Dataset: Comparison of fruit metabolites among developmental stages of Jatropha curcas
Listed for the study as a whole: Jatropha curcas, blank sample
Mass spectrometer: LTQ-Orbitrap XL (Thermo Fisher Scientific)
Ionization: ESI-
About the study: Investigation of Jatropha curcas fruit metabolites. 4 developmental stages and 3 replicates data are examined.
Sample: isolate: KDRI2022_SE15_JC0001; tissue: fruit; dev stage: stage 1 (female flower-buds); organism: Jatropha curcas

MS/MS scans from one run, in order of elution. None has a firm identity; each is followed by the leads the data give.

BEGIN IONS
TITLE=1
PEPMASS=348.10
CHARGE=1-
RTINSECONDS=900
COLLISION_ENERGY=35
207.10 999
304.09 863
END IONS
[M-H]- of C16H19N3O4S; a weak lead is Ampicillin, CC1(C)SC2C(NC(=O)C(N)c3ccccc3)C(=O)N2C1C(=O)O or something close to it. This scan alone may not settle the call. Confidence 0.54.
Possible structures for C16H19N3O4S [M-H]- (probability): Ampicillin, CC1(C)SC2C(NC(=O)C(N)c3ccccc3)C(=O)N2C1C(=O)O, p=0.54; Penicillin T, CC1(C)SC2C(NC(=O)Cc3ccc(N)cc3)C(=O)N2C1C(=O)O, p=0.03; none of these, p=0.43

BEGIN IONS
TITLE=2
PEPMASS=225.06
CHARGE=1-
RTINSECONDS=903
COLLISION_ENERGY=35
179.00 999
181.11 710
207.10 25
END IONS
Best ion formula, uncertain: C7H13O8-. This ion alone may not settle the call.

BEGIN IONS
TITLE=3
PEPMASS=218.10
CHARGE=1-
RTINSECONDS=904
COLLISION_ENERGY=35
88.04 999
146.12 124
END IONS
Best ion formula, uncertain: C9H16NO5-. This scan alone may not settle the call.

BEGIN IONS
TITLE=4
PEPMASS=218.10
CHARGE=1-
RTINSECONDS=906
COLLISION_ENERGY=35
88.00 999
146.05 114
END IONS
Best ion formula, uncertain: C9H16NO5-. This scan alone may not settle the call. Confidence 0.88.
Possible structures for C9H17NO5 [M-H]- (probability): pantothenic acid, CC(C)(CO)C(O)C(=O)NCCC(=O)O, p=0.21; none of these, p=0.79

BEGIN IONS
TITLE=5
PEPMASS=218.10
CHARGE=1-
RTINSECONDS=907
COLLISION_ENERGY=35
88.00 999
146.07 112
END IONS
Best ion formula, uncertain: C9H16NO5-. This scan alone may not settle the call. Confidence 0.88.
Possible structures for C9H17NO5 [M-H]- (probability): pantothenic acid, CC(C)(CO)C(O)C(=O)NCCC(=O)O, p=0.21; none of these, p=0.79

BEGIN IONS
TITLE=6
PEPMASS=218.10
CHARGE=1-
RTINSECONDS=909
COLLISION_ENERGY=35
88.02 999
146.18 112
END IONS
Best ion formula, uncertain: C9H16NO5-. This scan alone may not settle the call.

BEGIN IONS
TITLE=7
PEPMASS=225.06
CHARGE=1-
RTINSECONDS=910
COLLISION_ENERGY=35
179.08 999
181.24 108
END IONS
Best ion formula, uncertain: C7H13O8-. This ion alone may not settle the call.

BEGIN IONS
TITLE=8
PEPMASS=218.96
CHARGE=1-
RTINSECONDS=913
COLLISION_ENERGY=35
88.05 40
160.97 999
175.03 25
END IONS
Best ion formula, uncertain: C8H5Cl2O3-. This scan alone may not settle the call.

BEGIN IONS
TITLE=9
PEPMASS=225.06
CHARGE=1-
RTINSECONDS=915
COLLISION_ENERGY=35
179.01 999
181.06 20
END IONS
Best ion formula, uncertain: C7H13O8-. This ion alone may not settle the call.

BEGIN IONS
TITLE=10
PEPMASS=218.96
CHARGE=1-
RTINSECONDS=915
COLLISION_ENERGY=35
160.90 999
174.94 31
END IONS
Best ion formula, uncertain: C8H5Cl2O3-. This scan alone may not settle the call.

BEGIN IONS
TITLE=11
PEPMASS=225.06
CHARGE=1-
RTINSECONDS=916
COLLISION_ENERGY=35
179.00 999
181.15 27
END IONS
Best ion formula, uncertain: C7H13O8-. This ion alone may not settle the call.

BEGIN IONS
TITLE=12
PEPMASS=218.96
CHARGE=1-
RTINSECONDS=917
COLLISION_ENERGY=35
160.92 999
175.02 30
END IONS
Best ion formula, uncertain: C8H5Cl2O3-. This scan alone may not settle the call.

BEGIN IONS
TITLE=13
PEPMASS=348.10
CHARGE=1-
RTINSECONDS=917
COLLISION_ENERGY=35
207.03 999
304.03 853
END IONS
Likely Ampicillin, CC1(C)SC2C(NC(=O)C(N)c3ccccc3)C(=O)N2C1C(=O)O or a close isomer (C16H19N3O4S, [M-H]-). This scan alone may not settle the call. Confidence 0.75.
Possible structures for C16H19N3O4S [M-H]- (probability): Ampicillin, CC1(C)SC2C(NC(=O)C(N)c3ccccc3)C(=O)N2C1C(=O)O, p=0.16; none of these, p=0.84

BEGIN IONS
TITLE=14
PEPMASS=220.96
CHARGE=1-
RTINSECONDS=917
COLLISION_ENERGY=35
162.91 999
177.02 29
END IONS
Best ion formula, uncertain: C8H5Cl2O3-. The selected precursor is its M+2 isotope peak.

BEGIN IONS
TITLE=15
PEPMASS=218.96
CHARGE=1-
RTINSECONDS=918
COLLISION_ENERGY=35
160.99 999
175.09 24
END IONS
Best ion formula, uncertain: C8H5Cl2O3-. This scan alone may not settle the call.

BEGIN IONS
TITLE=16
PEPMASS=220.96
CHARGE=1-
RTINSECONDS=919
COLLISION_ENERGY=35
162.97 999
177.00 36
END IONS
Best ion formula, uncertain: C8H5Cl2O3-. The selected precursor is its M+2 isotope peak.

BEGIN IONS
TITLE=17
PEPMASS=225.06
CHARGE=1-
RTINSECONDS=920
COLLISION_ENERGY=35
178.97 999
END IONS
Best ion formula, uncertain: C7H13O8-. This ion alone may not settle the call.

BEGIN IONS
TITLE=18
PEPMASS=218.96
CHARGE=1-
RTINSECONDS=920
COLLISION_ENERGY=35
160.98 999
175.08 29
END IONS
Best ion formula, uncertain: C8H5Cl2O3-. This scan alone may not settle the call.

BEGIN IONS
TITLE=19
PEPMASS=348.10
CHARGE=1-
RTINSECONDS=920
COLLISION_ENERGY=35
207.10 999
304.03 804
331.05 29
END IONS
Best ion formula, uncertain: C16H18N3O4S-. This scan alone may not settle the call.

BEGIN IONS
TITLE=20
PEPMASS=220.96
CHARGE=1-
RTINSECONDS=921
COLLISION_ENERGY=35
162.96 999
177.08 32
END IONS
Ion formula C8H5Cl2O3-; adduct and structure open. The selected precursor is its M+2 isotope peak.

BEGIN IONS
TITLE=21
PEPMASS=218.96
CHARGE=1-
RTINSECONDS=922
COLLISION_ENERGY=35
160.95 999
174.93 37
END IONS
Best ion formula, uncertain: C8H5Cl2O3-.

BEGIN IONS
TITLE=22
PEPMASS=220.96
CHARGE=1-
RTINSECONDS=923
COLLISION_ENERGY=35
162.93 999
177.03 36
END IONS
Ion formula C8H5Cl2O3-; adduct and structure open. The selected precursor is its M+2 isotope peak.

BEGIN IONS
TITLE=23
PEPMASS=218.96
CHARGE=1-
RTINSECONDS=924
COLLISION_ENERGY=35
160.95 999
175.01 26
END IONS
Ion formula C8H5Cl2O3-; adduct and structure open.

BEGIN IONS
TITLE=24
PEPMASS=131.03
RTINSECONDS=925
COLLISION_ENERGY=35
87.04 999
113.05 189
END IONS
Best ion formula, uncertain: C5H7O4-. This scan alone may not settle the call.

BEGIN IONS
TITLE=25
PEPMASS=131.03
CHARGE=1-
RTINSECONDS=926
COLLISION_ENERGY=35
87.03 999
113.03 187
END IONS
Best ion formula, uncertain: C5H7O4-. This scan alone may not settle the call.

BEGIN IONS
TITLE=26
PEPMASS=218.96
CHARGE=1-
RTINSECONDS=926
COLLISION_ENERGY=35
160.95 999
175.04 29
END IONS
[M-H]- of C8H6Cl2O3; best candidate, uncertain: 2,4-Dichlorophenoxyacetic acid, O=C(O)COc1ccc(Cl)cc1Cl.

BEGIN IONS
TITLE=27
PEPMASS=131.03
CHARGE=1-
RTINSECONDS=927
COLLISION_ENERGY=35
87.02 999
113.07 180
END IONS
Best ion formula, uncertain: C5H7O4-.

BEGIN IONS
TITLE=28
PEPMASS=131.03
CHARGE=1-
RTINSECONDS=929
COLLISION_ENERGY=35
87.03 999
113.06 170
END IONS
Best ion formula, uncertain: C5H7O4-. This scan alone may not settle the call.

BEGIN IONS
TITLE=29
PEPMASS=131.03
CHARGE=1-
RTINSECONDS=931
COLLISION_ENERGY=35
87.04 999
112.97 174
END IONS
Ion formula C5H7O4-; adduct and structure open. This scan alone may not settle the call.
